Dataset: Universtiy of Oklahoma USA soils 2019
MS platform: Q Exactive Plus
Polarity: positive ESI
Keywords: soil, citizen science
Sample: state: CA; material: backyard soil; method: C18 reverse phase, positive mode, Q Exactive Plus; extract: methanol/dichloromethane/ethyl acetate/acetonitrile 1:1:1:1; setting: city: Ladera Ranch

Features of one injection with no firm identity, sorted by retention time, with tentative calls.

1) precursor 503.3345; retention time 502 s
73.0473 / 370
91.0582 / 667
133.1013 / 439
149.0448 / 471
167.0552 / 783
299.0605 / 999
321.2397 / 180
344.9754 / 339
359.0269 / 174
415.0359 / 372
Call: Fragments with one fitting formula: 149.0448 C5H9O5+, 133.1013 C10H13+.

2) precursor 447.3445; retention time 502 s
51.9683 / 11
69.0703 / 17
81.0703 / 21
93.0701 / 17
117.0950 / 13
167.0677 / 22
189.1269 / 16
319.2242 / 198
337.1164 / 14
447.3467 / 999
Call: C26H48NaO4+; most likely C26H48O4 as [M+Na]+. No structure assigned. This ion alone may not settle the call. Estimated probability 0.72.
Peak formulas, by exact mass: 447.3467 = C26H48NaO4+ (precursor); 319.2242 = C18H32NaO3+; 189.1269 = C13H17O+; 167.0677 = C7H12NaO3+; 93.0701 = C7H9+; 81.0703 = C6H9+; 69.0703 = C5H9+

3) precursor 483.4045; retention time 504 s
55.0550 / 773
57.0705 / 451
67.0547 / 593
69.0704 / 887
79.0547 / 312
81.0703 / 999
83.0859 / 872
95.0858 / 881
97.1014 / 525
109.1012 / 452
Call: Formula candidates: C29H55O5+ (82% of fragment height). If right, neutral C29H54O5, [M+H]+. Under C29H55O5+: peaks explained: 109.1012 C8H13+, 97.1014 C7H13+, 95.0858 C7H11+, 83.0859 C6H11+, 81.0703 C6H9+, 79.0547 C6H7+, 69.0704 C5H9+, 67.0547 C5H7+, 57.0705 C4H9+, 55.0550 C4H7+.
